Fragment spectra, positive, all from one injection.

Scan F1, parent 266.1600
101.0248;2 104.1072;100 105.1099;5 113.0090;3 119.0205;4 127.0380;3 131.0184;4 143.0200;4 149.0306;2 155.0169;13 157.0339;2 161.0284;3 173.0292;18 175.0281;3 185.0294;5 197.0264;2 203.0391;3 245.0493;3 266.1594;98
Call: Precursor loses C6H10O5 to 104.1072. Low-mass fragments fit 104.1072 C5H14NO+. Observed at 0.2 min.

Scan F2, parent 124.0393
78.0329;17 [C5H4N+ loss of CH2O2] 79.0416;6 [C5H5N+•] 80.0493;38 [C5H6N+ loss of CO2] 96.0453;40 [C5H6NO+ loss of CO] 111.0305;4 124.0397;100 [precursor]
Call: Tentative composition C6H6NO2+. This spectrum alone may not be enough to confirm it. Observed at 0.3 min.
Candidates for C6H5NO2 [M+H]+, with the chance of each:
  nicotinic acid, O=C(O)c1cccnc1, p=31%
  Isonicotinic acid, O=C(O)c1ccncc1, p=5%
  not listed, p=64%

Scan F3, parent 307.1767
114.1007;4 117.0332;5 [C8H5O+] 119.0518;3 131.1283;4 [C5H15N4+] 145.0283;47 [C9H5O2+] 149.0588;4 175.0394;13 [C10H7O3+] 177.0541;100 [C10H9O3+] 178.0552;8 179.0661;5 207.0653;10 248.1284;6 [C14H18NO3+ loss of CH5N3] 251.0917;48 307.1811;6
Call: Likely Feruloyl agmatine, COc1cc(C=CC(=O)NCCCCNC(=N)N)ccc1O or a close isomer (C15H22N4O3, [M+H]+). Class: Cinnamic acids and derivatives. Observed at 3.2 min.
Candidates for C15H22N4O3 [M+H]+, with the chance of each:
  Feruloyl agmatine, COc1cc(C=CC(=O)NCCCCNC(=N)N)ccc1O, p=29%
  not listed, p=71%

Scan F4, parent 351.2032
128.1215;6 147.0460;15 157.0356;4 [C4H5N4O3+] 175.0394;53 [C10H7O3+] 176.0412;9 207.0641;100 [C9H9N3O3+•] 208.0683;14 351.2016;7 [precursor]
Call: Ion C17H27N4O4+, likely [M+H]+ of C17H26N4O4; structure open. Class: Cinnamic acids and derivatives. Observed at 3.4 min.
Candidates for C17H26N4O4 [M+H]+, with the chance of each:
  CNC(=N)NCCCCNC(=O)C=Cc1cc(OC)c(O)c(OC)c1 (in silico), p=11%
  not listed, p=89%

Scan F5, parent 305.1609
70.0663;66 112.0863;38 [C5H10N3+] 117.0327;5 [C8H5O+] 145.0295;60 149.0578;12 [C7H7N3O+•] 177.0547;100 [C10H9O3+] 178.0609;12 305.1589;5 [precursor]
Call: Ion C15H21N4O3+, likely [M+H]+ of C15H20N4O3; structure open. Class: Cinnamic acids and derivatives. Observed at 3.5 min.
Candidates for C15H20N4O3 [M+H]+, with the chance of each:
  COc1cc(C=CC(=O)NC2CCCN2C(=N)N)ccc1O (in silico), p=17%
  COc1ccc(C=CC(=O)NC2CCCN2C(=N)N)cc1O, p=6%
  not listed, p=77%

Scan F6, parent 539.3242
112.1118;10 [C7H14N+] 129.1389;24 [C7H17N2+] 147.0442;32 [C9H7O2+] 151.0755;9 [C9H11O2+] 155.1185;10 [C8H15N2O+] 191.0716;37 192.0748;5 204.1034;7 229.2013;15 247.1369;4 248.1277;21 [C14H18NO3+] 249.1333;6 275.1753;11 [C16H23N2O2+] 319.2020;26 [C18H27N2O3+] 360.2280;6 [C20H30N3O3+] 375.2396;28 [C20H31N4O3+] 376.2450;6 393.2911;12 [C26H37N2O+] 394.2851;5 [C25H36N3O+] 410.0955;5 465.2436;5 539.3231;100 [precursor]
Call: Ion C30H43N4O5+, likely [M+H]+ of C30H42N4O5; structure open. Observed at 3.7 min.
Candidates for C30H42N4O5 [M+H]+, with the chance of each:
  COc1ccc(C=CC(=O)N2CCCCNCCCNC(c3ccc(O)cc3)CC(=O)NCCC2)cc1OC (in silico), p=13%
  not listed, p=87%

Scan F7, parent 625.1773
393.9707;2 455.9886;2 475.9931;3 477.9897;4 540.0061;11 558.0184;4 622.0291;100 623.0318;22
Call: Composition C28H33O16+; not identified further. Much of the strong signal is not assigned to this ion. Observed at 4.0 min.

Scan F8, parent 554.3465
104.1067;16 [C5H14NO+] 105.1121;4 125.0000;4 [C2H6O4P+] 184.0731;100 [C5H15NO4P+] 185.0754;8 258.1066;6 554.3445;22 [precursor]
Call: Ion C26H53NO9P+, likely [M+H]+ of C26H52NO9P; structure open. Class: Glycerophospholipids. Observed at 5.3 min.
Candidates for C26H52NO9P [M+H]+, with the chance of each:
  CC(=O)OC(COCCCCCCCCCCCCCCCC(=O)O)COP(=O)([O-])OCC[N+](C)(C)C, p=9%
  not listed, p=91%

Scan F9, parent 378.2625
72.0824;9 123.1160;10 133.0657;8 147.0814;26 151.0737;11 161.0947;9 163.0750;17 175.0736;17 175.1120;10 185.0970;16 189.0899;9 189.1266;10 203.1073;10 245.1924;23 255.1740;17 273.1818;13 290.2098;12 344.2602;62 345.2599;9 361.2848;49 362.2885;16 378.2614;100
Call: No confident match or formula. Observed at 5.3 min.

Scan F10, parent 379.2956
123.1165;16 [C9H15+] 129.0703;10 [C10H9+] 143.0865;13 [C11H11+] 147.0803;48 [C10H11O+] 151.0728;20 157.1004;15 [C12H13+] 161.0963;20 [C11H13O+] 163.0754;29 [C10H11O2+] 171.1174;12 [C13H15+] 175.0767;27 175.1124;23 [C12H15O+] 189.0907;12 [C12H13O2+] 203.1069;23 [C13H15O2+] 227.1789;15 245.1913;31 255.1744;27 273.1839;37 290.2090;11 344.2582;100 [C22H34NO2+ loss of H2O + NH3] 345.2609;20 361.2859;90 [C22H37N2O2+ loss of H2O] 362.2874;16
Call: Ion C22H39N2O3+, likely [M+H]+ of C22H38N2O3; structure open. Observed at 5.4 min.

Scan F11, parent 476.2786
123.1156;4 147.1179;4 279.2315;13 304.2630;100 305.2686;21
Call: Ranked ion formulas (unconfirmed): C22H42N3O6S+ (82% of fragment height). Observed at 5.5 min.

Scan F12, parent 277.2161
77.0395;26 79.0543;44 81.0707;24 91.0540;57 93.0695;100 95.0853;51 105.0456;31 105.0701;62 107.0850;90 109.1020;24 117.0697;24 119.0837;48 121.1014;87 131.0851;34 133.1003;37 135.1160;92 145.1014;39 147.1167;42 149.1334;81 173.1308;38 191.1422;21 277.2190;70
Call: Low-mass fragments fit 147.1167 C11H15+, 145.1014 C11H13+, 131.0851 C10H11+, 121.1014 C9H13+, 117.0697 C9H9+, 107.0850 C8H11+, 105.0701 C8H9+, 95.0853 C7H11+, 93.0695 C7H9+, 91.0540 C7H7+, 79.0543 C6H7+. Observed at 6.0 min.

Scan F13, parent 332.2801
81.0707;53 [C6H9+] 93.0698;26 [C7H9+] 95.0856;68 [C7H11+] 97.1011;18 [C7H13+] 107.0861;41 [C8H11+] 109.1015;45 [C8H13+] 121.1013;36 [C9H13+] 123.1181;21 125.0970;22 [C8H13O+] 131.0856;18 [C10H11+] 133.0991;18 135.1173;36 [C10H15+] 137.1319;19 [C10H17+] 139.1106;27 147.1174;17 [C11H15+] 149.1317;31 [C11H17+] 173.1331;22 [C13H17+] 241.0748;21 259.0845;47 261.2208;28 [C18H29O+ loss of H9NO3] 277.0950;20 279.2318;100 [C18H31O2+ loss of 2 H2O + NH3]
Call: Tentative composition C18H38NO4+. Observed at 6.4 min.

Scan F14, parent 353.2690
93.0702;19 [C7H9+] 95.0857;29 [C7H11+] 105.0698;21 [C8H9+] 107.0859;47 [C8H11+] 109.1018;32 [C8H13+] 119.0842;10 121.1025;48 123.1157;15 131.0856;22 [C10H11+] 133.0995;15 135.1174;49 [C10H15+] 145.1026;27 147.1159;17 [C11H15+] 149.1338;25 159.1163;17 [C12H15+] 161.1333;20 [C12H17+] 163.1466;17 173.1313;15 187.1475;16 [C14H19+] 243.2091;12 261.2215;100 [C18H29O+ loss of C3H8O3] 262.2282;13 [C18H30O+•]
Call: A weak lead: MG 18:3, C21H36O4, [M+H]+. Observed at 6.4 min.

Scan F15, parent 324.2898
62.0627;14 67.0553;27 79.0549;20 [C6H7+] 81.0703;58 [C6H9+] 83.0855;12 [C6H11+] 91.0546;18 [C7H7+] 93.0704;30 [C7H9+] 95.0856;99 [C7H11+] 105.0693;28 [C8H9+] 107.0856;25 [C8H11+] 109.1011;57 [C8H13+] 119.0850;22 [C9H11+] 121.1021;22 [C9H13+] 123.1169;24 [C9H15+] 133.1005;31 [C10H13+] 135.1161;15 [C10H15+] 147.1157;18 161.1328;12 [C12H17+] 263.2366;12 [C18H31O+ loss of C2H7NO] 306.2797;100 [C20H36NO+ loss of H2O] 307.2658;20 324.2935;12 [precursor]
Call: Ion C20H38NO2+, likely [M+H]+ of C20H37NO2; structure open. Observed at 7.7 min.

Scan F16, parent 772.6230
184.0731;100 [C5H15NO4P+] 185.0786;4 195.1266;3 633.5758;3 772.6219;14 [precursor]
Call: A weak lead: PC O-36:2, C44H86NO7P, [M+H]+. Observed at 10.3 min.

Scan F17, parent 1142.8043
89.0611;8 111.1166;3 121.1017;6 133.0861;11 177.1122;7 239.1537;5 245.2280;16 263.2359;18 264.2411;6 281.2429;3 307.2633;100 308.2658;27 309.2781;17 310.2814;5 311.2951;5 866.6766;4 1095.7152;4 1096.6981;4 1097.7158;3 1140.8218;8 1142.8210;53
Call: Low-mass fragments fit 133.0861 C6H13O3+, 121.1017 C9H13+. Observed at 12.9 min.

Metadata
Source given for the study: food metagenome
Instrument: maXis
Preparation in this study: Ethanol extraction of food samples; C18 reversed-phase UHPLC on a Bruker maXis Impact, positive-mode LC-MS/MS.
This injection: material: unbleached all purpose flour; food group: Flour_white; extract: ethanol; method: C18 RP-UHPLC, positive mode, maXis Impact
Title: GFOP - Food - Plate15 grain
